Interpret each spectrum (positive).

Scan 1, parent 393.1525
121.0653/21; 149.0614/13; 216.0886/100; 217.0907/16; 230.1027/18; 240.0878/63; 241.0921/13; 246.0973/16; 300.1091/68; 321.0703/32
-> [M+H]+ of C16H20N6O6; best candidate, uncertain: COC(=O)NC(C(=O)OC)C(O)Cc1c(C)nc2n(C)c3nc[nH]c3c(=O)n12. Confidence 0.63. RT = 169 s.
Annotated peaks: 121.0653 = C8H9O+; 149.0614 = C9H9O2+; 230.1027 = C10H16NO5+; 240.0878 = C11H14NO5+; 300.1091 = C14H14N5O3+; 321.0703 = C12H11N5O6+•
Structure candidates for C16H20N6O6 [M+H]+, most likely first: COC(=O)NC(C(=O)OC)C(O)Cc1c(C)nc2n(C)c3nc[nH]c3c(=O)n12: 0.63; COC(=O)NC(CC(O)c1c(C)nc2n(C)c3nc[nH]c3c(=O)n12)C(=O)OC (in silico): 0.03; other: 0.34

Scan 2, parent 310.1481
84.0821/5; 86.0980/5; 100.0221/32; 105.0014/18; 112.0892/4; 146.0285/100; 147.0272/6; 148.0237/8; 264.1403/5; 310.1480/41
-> Formula candidates: C16H24NO3S+, score 0.85. Top candidate: [M+H]+ of C16H23NO3S. Under C16H24NO3S+: fragment formulas: 147.0272 C9H7S+, 146.0285 C5H8NO2S+, 105.0014 C3H5O2S+, 100.0221 C4H6NS+, 84.0821 C5H10N+. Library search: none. RT = 141 s

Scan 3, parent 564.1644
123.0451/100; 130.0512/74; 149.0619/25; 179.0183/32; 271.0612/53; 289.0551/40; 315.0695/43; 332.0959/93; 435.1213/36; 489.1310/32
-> Neutral losses: C5H7NO3 to 435.1213. By mass alone: 130.0512 C5H8NO3+, 123.0451 C7H7O2+. No confident formula. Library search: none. RT = 197 s

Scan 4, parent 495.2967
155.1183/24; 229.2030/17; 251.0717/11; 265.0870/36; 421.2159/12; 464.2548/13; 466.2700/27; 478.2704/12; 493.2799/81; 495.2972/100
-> Likely formula C28H38N4O4 ([M+H]+, ion C28H39N4O4+). This scan alone may not settle the call. Confidence 0.82. RT = 181 s.
Annotated peaks: 155.1183 = C8H15N2O+; 229.2030 = C11H25N4O+; 251.0717 = C16H11O3+; 265.0870 = C17H13O3+; 421.2159 = C25H29N2O4+; 464.2548 = C27H34N3O4+; 466.2700 = C27H36N3O4+; 478.2704 = C28H36N3O4+; 495.2972 = C28H39N4O4+ precursor
Structure candidates for C28H38N4O4 [M+H]+, most likely first: O=C1CC2NCCCNCCCCN(CCCN1)C(=O)CCc1ccc(O)c(c1)Oc1ccc2cc1 (in silico): 0.11; O=C1CC2NCCCNCCCCN(CCCN1)C(=O)C(Cc1ccc(O)cc1)c1cc2ccc1O (in silico): 0.03; other: 0.86

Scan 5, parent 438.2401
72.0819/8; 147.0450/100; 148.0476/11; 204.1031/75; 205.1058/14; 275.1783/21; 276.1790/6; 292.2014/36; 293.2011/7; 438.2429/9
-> [M+H]+ of C25H31N3O4; best candidate, uncertain: Dicoumaroyl Spermidine, O=C(C=Cc1ccc(O)cc1)NCCCCNCCCNC(=O)C=Cc1ccc(O)cc1. Confidence 0.51. RT = 200 s.
Annotated peaks: 72.0819 = C4H10N+; 147.0450 = C9H7O2+; 204.1031 = C12H14NO2+; 275.1783 = C16H23N2O2+; 438.2429 = C25H32N3O4+ precursor
Structure candidates for C25H31N3O4 [M+H]+, most likely first: Dicoumaroyl Spermidine, O=C(C=Cc1ccc(O)cc1)NCCCCNCCCNC(=O)C=Cc1ccc(O)cc1: 0.51; O=C1CC(c2ccc(O)cc2)NCCCN(C(=O)C=Cc2ccc(O)cc2)CCCCN1: 0.09; O=C1CC(c2ccc(O)cc2)NCCCCN(C(=O)C=Cc2ccc(O)cc2)CCCN1 (in silico): 0.03; other: 0.37

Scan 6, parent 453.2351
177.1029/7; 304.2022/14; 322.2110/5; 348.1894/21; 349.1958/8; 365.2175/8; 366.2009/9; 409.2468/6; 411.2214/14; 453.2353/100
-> Tentative composition C21H33N4O7+. Confidence 0.74. RT = 145 s.
Annotated peaks: 177.1029 = C10H13N2O+; 304.2022 = C17H26N3O2+; 409.2468 = C20H33N4O5+; 453.2353 = C21H33N4O7+ precursor

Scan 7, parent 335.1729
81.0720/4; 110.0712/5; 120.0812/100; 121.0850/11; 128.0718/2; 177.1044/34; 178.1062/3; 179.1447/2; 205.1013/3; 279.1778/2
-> By mass alone: 120.0812 C8H10N+, 110.0712 C5H8N3+. Possible markers: 120.0812 (phenylalanine immonium). Formula candidates: C16H23N4O4+, score 0.23. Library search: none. RT = 195 s

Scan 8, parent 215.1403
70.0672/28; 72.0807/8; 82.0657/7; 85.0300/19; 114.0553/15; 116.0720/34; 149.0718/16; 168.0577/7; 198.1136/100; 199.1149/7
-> Tentative composition C10H19N2O3+. Confidence 0.82. RT = 24 s.
Annotated peaks: 72.0807 = C4H10N+; 82.0657 = C5H8N+; 114.0553 = C5H8NO2+; 116.0720 = C5H10NO2+; 149.0718 = C8H9N2O+; 198.1136 = C10H16NO3+

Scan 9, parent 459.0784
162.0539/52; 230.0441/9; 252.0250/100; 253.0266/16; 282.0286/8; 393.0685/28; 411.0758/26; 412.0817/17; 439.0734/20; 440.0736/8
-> Neutral losses: HF to 439.0734, CH4S to 411.0758. No confident formula. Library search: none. RT = 101 s

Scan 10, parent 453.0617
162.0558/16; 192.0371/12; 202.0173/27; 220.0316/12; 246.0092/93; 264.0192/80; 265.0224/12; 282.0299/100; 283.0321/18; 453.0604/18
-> Formula candidates: C18H17N2O10S+, score 0.30. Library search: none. RT = 99 s

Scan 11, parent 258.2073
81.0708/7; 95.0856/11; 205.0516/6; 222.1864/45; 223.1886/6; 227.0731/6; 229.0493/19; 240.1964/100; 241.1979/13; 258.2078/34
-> Likely formula C14H27NO3 ([M+H]+, ion C14H28NO3+). Confidence 0.90. RT = 177 s.
Annotated peaks: 81.0708 = C6H9+; 95.0856 = C7H11+; 222.1864 = C14H24NO+; 240.1964 = C14H26NO2+; 258.2078 = C14H28NO3+ precursor
Structure candidates for C14H27NO3 [M+H]+, most likely first: CC1NC(CCCCCCCC(=O)O)CCC1O: 0.20; other: 0.80

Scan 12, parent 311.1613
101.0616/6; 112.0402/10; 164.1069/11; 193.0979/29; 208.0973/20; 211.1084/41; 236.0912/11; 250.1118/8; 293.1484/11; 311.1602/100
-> Formula candidates: C15H23N2O5+, score 0.75. Top candidate: [M+H]+ of C15H22N2O5. Under C15H23N2O5+: fragment formulas: 211.1084 C10H15N2O3+, 208.0973 C11H14NO3+, 193.0979 C10H13N2O2+, 112.0402 C5H6NO2+. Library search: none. RT = 157 s

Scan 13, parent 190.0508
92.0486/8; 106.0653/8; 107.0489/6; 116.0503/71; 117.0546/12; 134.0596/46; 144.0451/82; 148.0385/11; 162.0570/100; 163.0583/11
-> Composition C10H8NO3+; not identified further. This scan alone may not settle the call. RT = 98 s

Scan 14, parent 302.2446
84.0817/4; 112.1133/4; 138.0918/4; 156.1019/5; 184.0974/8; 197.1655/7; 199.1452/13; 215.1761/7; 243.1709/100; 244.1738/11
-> Tentative composition C15H32N3O3+. Confidence 0.64. RT = 14 s.
Annotated peaks: 84.0817 = C5H10N+; 112.1133 = C7H14N+; 138.0918 = C8H12NO+; 156.1019 = C8H14NO2+; 197.1655 = C11H21N2O+; 199.1452 = C10H19N2O2+; 215.1761 = C11H23N2O2+; 243.1709 = C12H23N2O3+

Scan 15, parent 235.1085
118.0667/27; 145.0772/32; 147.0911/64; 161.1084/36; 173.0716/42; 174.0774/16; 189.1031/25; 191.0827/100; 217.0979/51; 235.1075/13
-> [M+H]+ of C12H14N2O3; best candidate, uncertain: 4-(2-hydroxyethyl)-6,7-dimethyl-1H-quinoxaline-2,3-dione, Cc1cc2[nH]c(=O)c(=O)n(CCO)c2cc1C. Confidence 0.59. RT = 190 s.
Annotated peaks: 118.0667 = C8H8N+; 145.0772 = C9H9N2+; 161.1084 = C10H13N2+; 173.0716 = C10H9N2O+; 189.1031 = C11H13N2O+; 191.0827 = C10H11N2O2+; 217.0979 = C12H13N2O2+; 235.1075 = C12H15N2O3+ precursor
Structure candidates for C12H14N2O3 [M+H]+, most likely first: 4-(2-hydroxyethyl)-6,7-dimethyl-1H-quinoxaline-2,3-dione, Cc1cc2[nH]c(=O)c(=O)n(CCO)c2cc1C: 0.59; other: 0.41

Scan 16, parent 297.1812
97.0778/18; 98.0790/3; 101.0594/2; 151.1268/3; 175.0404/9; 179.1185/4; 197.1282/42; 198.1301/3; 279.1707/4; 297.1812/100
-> Tentative composition C15H25N2O4+. This scan alone may not settle the call. RT = 141 s

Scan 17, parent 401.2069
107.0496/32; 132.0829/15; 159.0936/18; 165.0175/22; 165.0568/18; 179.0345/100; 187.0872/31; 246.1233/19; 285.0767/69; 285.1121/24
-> Likely formula C22H28N2O5 ([M+H]+, ion C22H29N2O5+). This scan alone may not settle the call. Confidence 0.74. RT = 201 s.
Annotated peaks: 107.0496 = C7H7O+; 159.0936 = C10H11N2+; 179.0345 = C9H7O4+; 187.0872 = C11H11N2O+; 285.0767 = C16H13O5+; 285.1121 = C17H17O4+
Structure candidates for C22H28N2O5 [M+H]+, most likely first: O=C(CCc1ccc(O)cc1)NCCCCNC(=O)CCc1ccc(O)c(O)c1 (in silico): 0.16; other: 0.84

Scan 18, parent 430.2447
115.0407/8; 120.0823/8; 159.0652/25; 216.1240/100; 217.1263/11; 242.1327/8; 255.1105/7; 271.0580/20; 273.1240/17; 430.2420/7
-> Tentative composition C21H36NO8+. Confidence 0.73. RT = 204 s.
Annotated peaks: 120.0823 = C8H10N+; 159.0652 = C7H11O4+; 216.1240 = C10H18NO4+; 255.1105 = C9H19O8+; 273.1240 = C12H19NO6+•; 430.2420 = C21H36NO8+ precursor
Structure candidates for C21H35NO8 [M+H]+, most likely first: COC(=O)CCC(=O)OCCN1C(C)(C)CC(OC(=O)CCC(=O)OC)CC1(C)C: 0.43; CC1(C)CC(OC(=O)CCCC(=O)O)CC(C)(C)N1CCOC(=O)CCCC(=O)O (in silico): 0.05; other: 0.52

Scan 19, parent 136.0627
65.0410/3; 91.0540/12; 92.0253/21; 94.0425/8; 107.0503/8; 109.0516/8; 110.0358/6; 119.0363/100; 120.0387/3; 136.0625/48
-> Composition C5H6N5+; not identified further. Class: Imidazopyrimidines. This scan alone may not settle the call. Confidence 0.97. RT = 20 s.
Annotated peaks: 92.0253 = C4H2N3+; 109.0516 = C4H5N4+; 119.0363 = C5H3N4+; 136.0625 = C5H6N5+ precursor

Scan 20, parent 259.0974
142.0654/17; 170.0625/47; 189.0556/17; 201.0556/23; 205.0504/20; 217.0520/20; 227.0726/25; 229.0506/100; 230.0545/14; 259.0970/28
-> Reads as metal adduct ion. Confidence 0.70. RT = 103 s

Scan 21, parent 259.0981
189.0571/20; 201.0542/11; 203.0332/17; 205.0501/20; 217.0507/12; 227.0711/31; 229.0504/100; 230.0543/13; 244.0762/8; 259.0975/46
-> Neutral losses: C3H6 to 217.0507. Formula candidates: C15H15O4+, score 0.60. Top candidate: [M+H]+ of C15H14O4. Under C15H15O4+: fragments: 229.0504 C13H9O4+, 227.0711 C14H11O3+, 217.0507 C12H9O4+, 205.0501 C11H9O4+. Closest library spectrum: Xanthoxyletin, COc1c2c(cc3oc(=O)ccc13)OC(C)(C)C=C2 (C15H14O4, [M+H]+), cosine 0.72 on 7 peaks; too weak to name it. RT = 191 s

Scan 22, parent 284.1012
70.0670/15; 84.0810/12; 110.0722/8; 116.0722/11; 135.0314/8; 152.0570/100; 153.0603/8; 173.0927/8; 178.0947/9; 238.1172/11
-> Likely formula C10H13N5O5 ([M+H]+, ion C10H14N5O5+). Class: Purine nucleosides. This scan alone may not settle the call. Confidence 0.81. RT = 23 s.
Annotated peaks: 84.0810 = C5H10N+; 110.0722 = C5H8N3+; 116.0722 = C5H10NO2+; 135.0314 = C5H3N4O+; 152.0570 = C5H6N5O+; 173.0927 = C7H13N2O3+
Structure candidates for C10H13N5O5 [M+H]+, most likely first: Guanosine, Nc1nc2c(ncn2C2OC(CO)C(O)C2O)c(=O)[nH]1: 0.35; other: 0.65

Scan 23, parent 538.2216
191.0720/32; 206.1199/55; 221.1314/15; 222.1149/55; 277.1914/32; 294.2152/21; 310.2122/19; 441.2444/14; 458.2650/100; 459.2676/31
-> Likely formula C25H35N3O8S ([M+H]+, ion C25H36N3O8S+). Confidence 0.83. RT = 175 s.
Annotated peaks: 191.0720 = C11H11O3+; 206.1199 = C12H16NO2+; 222.1149 = C12H16NO3+; 277.1914 = C16H25N2O2+; 458.2650 = C25H36N3O5+

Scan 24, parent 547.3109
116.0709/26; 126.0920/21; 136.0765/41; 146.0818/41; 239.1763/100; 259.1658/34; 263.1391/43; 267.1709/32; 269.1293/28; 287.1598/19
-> Likely formula C28H42N4O7 ([M+H]+, ion C28H43N4O7+). Confidence 0.88. RT = 210 s.
Annotated peaks: 116.0709 = C5H10NO2+; 126.0920 = C7H12NO+; 136.0765 = C8H10NO+; 146.0818 = C6H12NO3+; 239.1763 = C13H23N2O2+; 259.1658 = C12H23N2O4+; 263.1391 = C14H19N2O3+; 267.1709 = C14H23N2O3+; 269.1293 = C16H17N2O2+

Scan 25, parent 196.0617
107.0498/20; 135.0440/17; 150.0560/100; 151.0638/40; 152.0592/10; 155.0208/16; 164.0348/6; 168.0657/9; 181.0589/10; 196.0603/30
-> Neutral losses: CH2O2 to 150.0560. Formula candidates: C9H10NO4+, score 0.88. Top candidate: [M+H]+ of C9H9NO4. Under C9H10NO4+: peaks explained: 168.0657 C8H10NO3+, 164.0348 C8H6NO3+, 150.0560 C8H8NO2+, 135.0440 C8H7O2+, 107.0498 C7H7O+. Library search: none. RT = 31 s

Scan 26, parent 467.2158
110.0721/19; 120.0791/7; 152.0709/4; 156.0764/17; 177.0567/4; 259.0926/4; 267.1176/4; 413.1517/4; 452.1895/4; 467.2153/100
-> Composition C24H32N2NaO6+; not identified further. This ion alone may not settle the call. Confidence 0.93. RT = 222 s.
Annotated peaks: 120.0791 = C6H11NNa+; 152.0709 = C8H10NO2+; 177.0567 = C10H9O3+; 267.1176 = C21H15+; 467.2153 = C24H32N2NaO6+ precursor

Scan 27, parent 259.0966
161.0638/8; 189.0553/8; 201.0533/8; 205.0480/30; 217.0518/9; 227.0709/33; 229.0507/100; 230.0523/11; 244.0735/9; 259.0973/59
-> Likely formula C15H14O4 ([M+H]+, ion C15H15O4+). Confidence 0.89. RT = 166 s.
Annotated peaks: 189.0553 = C11H9O3+; 217.0518 = C12H9O4+; 227.0709 = C14H11O3+; 229.0507 = C13H9O4+; 259.0973 = C15H15O4+ precursor
Structure candidates for C15H14O4 [M+H]+, most likely first: Xanthoxyletin, COc1c2c(cc3oc(=O)ccc13)OC(C)(C)C=C2: 0.24; 5-Methoxyseselin, COc1cc2c(c3oc(=O)ccc13)C=CC(C)(C)O2: 0.07; other: 0.69

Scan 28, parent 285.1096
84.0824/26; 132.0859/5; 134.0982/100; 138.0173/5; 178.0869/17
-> Formula candidates: C12H17N2O6+, score 0.49; C13H21N2OS2+, score 0.09. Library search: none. RT = 120 s

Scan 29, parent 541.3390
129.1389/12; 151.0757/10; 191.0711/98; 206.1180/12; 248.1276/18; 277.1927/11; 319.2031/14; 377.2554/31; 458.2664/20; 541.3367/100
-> By mass alone: 129.1389 C7H17N2+. Formula candidates: C30H45N4O5+, score 0.33. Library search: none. RT = 174 s

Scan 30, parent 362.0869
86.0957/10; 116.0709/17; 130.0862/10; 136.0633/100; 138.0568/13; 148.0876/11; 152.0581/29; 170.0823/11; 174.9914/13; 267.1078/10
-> By mass alone: 148.0876 C8H10N3+, 116.0709 C5H10NO2+. Formula candidates: C11H17N5O7P+, score 0.15. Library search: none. RT = 21 s

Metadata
Source: Mus musculus
Acquired on: maXis
Study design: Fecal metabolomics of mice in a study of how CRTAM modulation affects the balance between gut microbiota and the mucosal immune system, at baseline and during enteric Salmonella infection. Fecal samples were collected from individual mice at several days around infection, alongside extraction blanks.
Material: feces
Sex: male
Extract: 50% methanol
Health: healthy
Method: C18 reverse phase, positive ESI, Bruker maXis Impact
Treatment: Salmonella infection
Time: day 15
Title: SEED - Mouse Fecal Samples
MassIVE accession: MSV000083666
